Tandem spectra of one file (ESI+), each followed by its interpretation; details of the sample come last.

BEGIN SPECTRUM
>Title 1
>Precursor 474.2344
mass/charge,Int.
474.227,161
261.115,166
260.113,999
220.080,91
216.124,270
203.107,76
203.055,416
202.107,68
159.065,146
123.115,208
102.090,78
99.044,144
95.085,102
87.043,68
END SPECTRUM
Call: By mass alone: 87.043 C4H7O2+. No confident formula. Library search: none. It comes off at 187 s.

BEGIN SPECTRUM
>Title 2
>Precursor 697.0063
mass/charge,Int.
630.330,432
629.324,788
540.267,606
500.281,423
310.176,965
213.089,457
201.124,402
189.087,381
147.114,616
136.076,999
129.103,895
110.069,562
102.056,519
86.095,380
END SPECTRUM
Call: By mass alone: 102.056 C4H8NO2+, 86.095 C5H12N+. Possible markers: 86.095 (leucine or isoleucine immonium). No confident formula. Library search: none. It comes off at 194 s.

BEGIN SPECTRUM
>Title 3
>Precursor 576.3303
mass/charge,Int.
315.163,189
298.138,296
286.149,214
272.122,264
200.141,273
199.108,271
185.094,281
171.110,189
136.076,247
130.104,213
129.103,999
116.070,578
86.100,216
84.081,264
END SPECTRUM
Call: By mass alone: 116.070 C5H10NO2+, 84.081 C5H10N+. Possible markers: 84.081 (lysine or pipecolate immonium). No confident formula. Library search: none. It comes off at 197 s.

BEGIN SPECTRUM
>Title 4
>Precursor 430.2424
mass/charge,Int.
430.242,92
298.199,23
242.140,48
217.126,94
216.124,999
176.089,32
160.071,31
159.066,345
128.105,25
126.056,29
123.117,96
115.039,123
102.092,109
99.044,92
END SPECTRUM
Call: [M+H]+ of C21H35NO8, probably COC(=O)CCC(=O)OCCN1C(C)(C)CC(OC(=O)CCC(=O)OC)CC1(C)C. Likely class: Carboxylic acids and derivatives. It comes off at 205 s.
Candidates for C21H35NO8 [M+H]+, with the chance of each: 77% COC(=O)CCC(=O)OCCN1C(C)(C)CC(OC(=O)CCC(=O)OC)CC1(C)C; 23% not listed
Annotated peaks: 430.242: C21H36NO8+ precursor; 242.140: C12H20NO4+ loss of C9H16O4; 216.124: C10H18NO4+; 159.066: C7H11O4+; 123.117: C9H15+; 115.039: C5H7O3+; 102.092: C5H12NO+; 99.044: C5H7O2+

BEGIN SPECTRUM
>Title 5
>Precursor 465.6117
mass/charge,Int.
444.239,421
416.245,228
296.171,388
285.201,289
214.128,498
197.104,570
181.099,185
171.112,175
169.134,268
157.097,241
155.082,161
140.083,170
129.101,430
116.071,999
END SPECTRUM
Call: By mass alone: 116.071 C5H10NO2+. No confident formula. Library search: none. It comes off at 206 s.

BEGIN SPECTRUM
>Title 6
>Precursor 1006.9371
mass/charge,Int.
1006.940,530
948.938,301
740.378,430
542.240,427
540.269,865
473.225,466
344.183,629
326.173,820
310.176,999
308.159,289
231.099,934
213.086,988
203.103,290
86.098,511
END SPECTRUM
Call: By mass alone: 86.098 C5H12N+. Possible markers: 86.098 (leucine or isoleucine immonium). No confident formula. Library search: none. It comes off at 206 s.

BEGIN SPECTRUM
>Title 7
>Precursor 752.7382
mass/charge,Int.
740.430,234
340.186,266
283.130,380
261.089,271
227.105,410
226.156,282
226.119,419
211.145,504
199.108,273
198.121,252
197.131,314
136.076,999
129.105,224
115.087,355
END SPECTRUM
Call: By mass alone: 115.087 C5H11N2O+. No confident formula. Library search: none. It comes off at 216 s.

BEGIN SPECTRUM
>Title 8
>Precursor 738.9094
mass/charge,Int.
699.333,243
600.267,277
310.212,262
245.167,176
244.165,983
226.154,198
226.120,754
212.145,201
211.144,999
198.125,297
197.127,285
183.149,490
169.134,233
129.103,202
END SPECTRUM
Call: No confident formula. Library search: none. It comes off at 220 s.

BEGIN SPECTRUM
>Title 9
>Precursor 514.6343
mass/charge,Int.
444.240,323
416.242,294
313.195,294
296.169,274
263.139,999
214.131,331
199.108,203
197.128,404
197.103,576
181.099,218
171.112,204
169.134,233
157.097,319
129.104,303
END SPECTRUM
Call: By mass alone: 129.104 C6H13N2O+. No confident formula. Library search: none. It comes off at 228 s.

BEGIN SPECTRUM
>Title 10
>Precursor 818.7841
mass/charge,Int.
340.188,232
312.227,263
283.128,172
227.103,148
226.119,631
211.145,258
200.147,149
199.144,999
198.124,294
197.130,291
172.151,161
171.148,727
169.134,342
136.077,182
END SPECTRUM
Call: No confident formula. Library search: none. It comes off at 230 s.

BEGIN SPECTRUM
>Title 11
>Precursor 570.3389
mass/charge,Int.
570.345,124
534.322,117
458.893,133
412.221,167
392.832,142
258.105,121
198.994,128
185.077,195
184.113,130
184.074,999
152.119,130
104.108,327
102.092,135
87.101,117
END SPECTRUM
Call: Mass differences fit 2 H2O to 534.322. By mass alone: 104.108 C5H14NO+. Possible markers: 104.108 (choline). No confident formula. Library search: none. It comes off at 246 s.

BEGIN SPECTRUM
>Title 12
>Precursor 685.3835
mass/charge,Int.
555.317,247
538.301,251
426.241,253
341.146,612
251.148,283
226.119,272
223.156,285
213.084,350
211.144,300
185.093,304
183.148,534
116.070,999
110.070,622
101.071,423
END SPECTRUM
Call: By mass alone: 116.070 C5H10NO2+, 101.071 C4H9N2O+. No confident formula. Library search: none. It comes off at 262 s.

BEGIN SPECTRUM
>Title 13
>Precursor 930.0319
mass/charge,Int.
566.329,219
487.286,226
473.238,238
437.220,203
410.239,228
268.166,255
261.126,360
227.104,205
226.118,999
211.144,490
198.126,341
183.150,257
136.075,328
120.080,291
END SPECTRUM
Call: No confident formula. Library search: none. It comes off at 280 s.

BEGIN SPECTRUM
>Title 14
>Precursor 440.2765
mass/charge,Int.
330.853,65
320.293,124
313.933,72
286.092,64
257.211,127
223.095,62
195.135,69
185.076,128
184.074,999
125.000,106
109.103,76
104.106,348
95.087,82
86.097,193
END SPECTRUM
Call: A weak lead: LPC 12:0, C20H42NO7P, [M+H]+. It comes off at 321 s.
Annotated peaks: 257.211: C15H29O3+ loss of C5H14NO4P; 223.095: C12H15O4+; 125.000: C2H6O4P+; 109.103: C8H13+; 104.106: C5H14NO+; 95.087: C7H11+; 86.097: C5H12N+

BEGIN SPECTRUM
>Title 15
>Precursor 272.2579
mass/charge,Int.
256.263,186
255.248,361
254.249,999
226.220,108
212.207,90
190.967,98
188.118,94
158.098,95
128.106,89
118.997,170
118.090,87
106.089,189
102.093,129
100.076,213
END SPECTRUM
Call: Ion formula probably C16H34NO2+. It comes off at 321 s.
Annotated peaks: 254.249: C16H32NO+ loss of H2O; 102.093: C5H12NO+ loss of C11H22O; 100.076: C5H10NO+ loss of C11H24O

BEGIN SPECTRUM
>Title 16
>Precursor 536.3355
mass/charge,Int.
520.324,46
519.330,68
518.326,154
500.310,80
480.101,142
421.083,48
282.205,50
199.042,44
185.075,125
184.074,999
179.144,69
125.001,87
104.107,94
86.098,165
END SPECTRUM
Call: Ion C26H51NO8P+, likely [M+H]+ of C26H50NO8P; structure open. Likely class: Glycerophospholipids. It comes off at 322 s.
Annotated peaks: 518.326: C26H49NO7P+ loss of H2O; 500.310: C26H47NO6P+ loss of 2 H2O; 282.205: C16H28NO3+; 184.074: C5H15NO4P+; 179.144: C12H19O+; 125.001: C2H6O4P+; 104.107: C5H14NO+; 86.098: C5H12N+

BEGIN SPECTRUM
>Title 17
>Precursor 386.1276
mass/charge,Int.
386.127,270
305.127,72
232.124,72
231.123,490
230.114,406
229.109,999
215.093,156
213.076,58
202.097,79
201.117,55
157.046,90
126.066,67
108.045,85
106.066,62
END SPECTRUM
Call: Ion C18H20N5O3S+, likely [M+H]+ of C18H19N5O3S; structure open. It comes off at 324 s.
Annotated peaks: 386.127: C18H20N5O3S+ precursor; 229.109: C12H13N4O+ loss of C6H7NO2S; 215.093: C11H11N4O+ loss of C7H9NO2S; 213.076: C11H9N4O+ loss of C7H11NO2S; 202.097: C11H12N3O+ loss of C7H8N2O2S; 126.066: C5H8N3O+; 108.045: C6H6NO+; 106.066: C7H8N+

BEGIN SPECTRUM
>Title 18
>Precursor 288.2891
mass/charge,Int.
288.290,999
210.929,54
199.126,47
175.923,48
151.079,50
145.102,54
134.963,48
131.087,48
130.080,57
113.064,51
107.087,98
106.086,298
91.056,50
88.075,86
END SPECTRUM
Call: Ion formula probably C17H38NO2+. A better scan would help confirm this. It comes off at 326 s.

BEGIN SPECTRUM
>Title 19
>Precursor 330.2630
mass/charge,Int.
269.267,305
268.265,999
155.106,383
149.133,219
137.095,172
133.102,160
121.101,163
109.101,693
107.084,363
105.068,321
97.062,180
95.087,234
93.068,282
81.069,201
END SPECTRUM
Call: Ion formula probably C18H36NO4+. A better scan would help confirm this. It comes off at 360 s.
Annotated peaks: 268.265: C17H34NO+ loss of CH2O3; 155.106: C9H15O2+ loss of C9H21NO2; 149.133: C11H17+ loss of C7H19NO4; 137.095: C9H13O+ loss of C9H23NO3; 133.102: C10H13+ loss of C8H23NO4; 121.101: C9H13+; 109.101: C8H13+; 107.084: C8H11+; 95.087: C7H11+; 81.069: C6H9+

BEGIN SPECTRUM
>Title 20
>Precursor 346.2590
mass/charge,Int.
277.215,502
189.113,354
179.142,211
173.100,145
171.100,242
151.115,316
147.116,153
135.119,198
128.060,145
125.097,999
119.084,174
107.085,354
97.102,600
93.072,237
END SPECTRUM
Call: Ion formula probably C18H36NO5+. A better scan would help confirm this. It comes off at 366 s.
Annotated peaks: 189.113: C9H17O4+ loss of C9H19NO; 179.142: C12H19O+ loss of C6H17NO4; 147.116: C11H15+ loss of C7H21NO5; 125.097: C8H13O+; 107.085: C8H11+; 97.102: C7H13+

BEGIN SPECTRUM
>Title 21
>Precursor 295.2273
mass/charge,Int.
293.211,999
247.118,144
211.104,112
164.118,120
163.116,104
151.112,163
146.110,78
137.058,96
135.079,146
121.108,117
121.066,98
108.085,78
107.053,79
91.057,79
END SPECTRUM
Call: Ion formula probably C18H31O3+. It comes off at 366 s.

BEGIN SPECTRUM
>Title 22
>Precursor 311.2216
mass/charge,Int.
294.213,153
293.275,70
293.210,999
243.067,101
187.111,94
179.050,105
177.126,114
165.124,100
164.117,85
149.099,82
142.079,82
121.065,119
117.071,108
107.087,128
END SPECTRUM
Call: Ion C18H31O4+, likely [M+H]+ of C18H30O4; structure open. It comes off at 369 s.
Annotated peaks: 293.210: C18H29O3+ loss of H2O; 121.065: C8H9O+ loss of C10H22O3; 117.071: C9H9+ loss of C9H22O4; 107.087: C8H11+

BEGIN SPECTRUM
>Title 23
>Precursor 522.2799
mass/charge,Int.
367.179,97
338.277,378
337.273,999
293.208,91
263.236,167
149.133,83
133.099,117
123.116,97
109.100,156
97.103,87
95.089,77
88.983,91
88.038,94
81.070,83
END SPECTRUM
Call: Composition C24H45NO9P+; not identified further. Likely class: Glycerophospholipids. A better scan would help confirm this. It comes off at 370 s.
Annotated peaks: 337.273: C21H37O3+ loss of C3H8NO6P; 263.236: C18H31O+; 149.133: C11H17+; 123.116: C9H15+; 109.100: C8H13+; 88.038: C3H6NO2+; 81.070: C6H9+

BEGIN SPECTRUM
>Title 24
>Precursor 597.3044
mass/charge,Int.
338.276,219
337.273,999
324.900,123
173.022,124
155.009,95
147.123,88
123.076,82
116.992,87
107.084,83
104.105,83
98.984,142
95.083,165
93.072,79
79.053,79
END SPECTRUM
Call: A weak lead: LPI 18:2, C27H49O12P, [M+H]+. It comes off at 374 s.
Annotated peaks: 337.273: C21H37O3+; 155.009: C3H8O5P+; 107.084: C8H11+; 98.984: H4O4P+; 93.072: C7H9+; 79.053: C6H7+

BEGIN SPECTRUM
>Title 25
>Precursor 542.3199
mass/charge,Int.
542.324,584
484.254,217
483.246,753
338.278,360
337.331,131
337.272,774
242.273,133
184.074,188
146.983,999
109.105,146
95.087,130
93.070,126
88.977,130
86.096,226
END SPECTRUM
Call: A weak lead: LPC 18:2, C26H50NO7P, [M+Na]+. A better scan would help confirm this. It comes off at 375 s.
Annotated peaks: 542.324: C26H50NNaO7P+ precursor; 483.246: C23H41NaO7P+ loss of C3H9N; 95.087: C7H11+; 93.070: C7H9+; 86.096: C5H12N+

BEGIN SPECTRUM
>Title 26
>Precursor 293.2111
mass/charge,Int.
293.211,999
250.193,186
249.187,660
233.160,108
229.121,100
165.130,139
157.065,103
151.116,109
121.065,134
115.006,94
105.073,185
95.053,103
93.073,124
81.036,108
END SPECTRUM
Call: Ion formula probably C18H29O3+. A better scan would help confirm this. It comes off at 379 s.

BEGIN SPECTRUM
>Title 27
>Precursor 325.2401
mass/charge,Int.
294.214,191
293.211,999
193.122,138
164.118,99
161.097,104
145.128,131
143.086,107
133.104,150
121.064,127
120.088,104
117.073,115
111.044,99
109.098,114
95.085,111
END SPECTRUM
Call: Ion formula probably C19H33O4+. A better scan would help confirm this. It comes off at 423 s.
Annotated peaks: 293.211: C18H29O3+ loss of CH4O; 193.122: C12H17O2+ loss of C7H16O2; 161.097: C11H13O+ loss of C8H20O3; 143.086: C11H11+ loss of C8H22O4; 121.064: C8H9O+; 111.044: C6H7O2+; 95.085: C7H11+

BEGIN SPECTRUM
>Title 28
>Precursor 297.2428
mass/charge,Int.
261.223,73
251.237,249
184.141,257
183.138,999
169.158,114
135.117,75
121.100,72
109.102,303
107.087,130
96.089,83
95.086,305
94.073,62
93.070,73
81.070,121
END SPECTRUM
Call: Ion C18H33O3+, likely [M+H]+ of C18H32O3; structure open. It comes off at 425 s.
Annotated peaks: 261.223: C18H29O+ loss of 2 H2O; 251.237: C17H31O+ loss of CH2O2; 183.138: C11H19O2+ loss of C7H14O; 169.158: C11H21O+ loss of C7H12O2; 135.117: C10H15+ loss of C8H18O3; 109.102: C8H13+ loss of C10H20O3; 107.087: C8H11+ loss of C10H22O3; 95.086: C7H11+; 93.070: C7H9+; 81.070: C6H9+

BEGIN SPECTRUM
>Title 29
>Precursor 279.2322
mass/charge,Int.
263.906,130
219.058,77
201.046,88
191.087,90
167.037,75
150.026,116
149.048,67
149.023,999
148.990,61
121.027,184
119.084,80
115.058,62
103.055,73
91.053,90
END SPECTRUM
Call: Ion formula probably C18H31O2+. A better scan would help confirm this. Much of the strong signal is not assigned to this ion. It comes off at 428 s.

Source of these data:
Organism or sample type: Homo sapiens
Acquired on: maXis
Sample: material: breast milk; method: RPLC positive mode, maXis impact HD
Dataset: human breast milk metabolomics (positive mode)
Tags: breast milk, prenatal, drugs
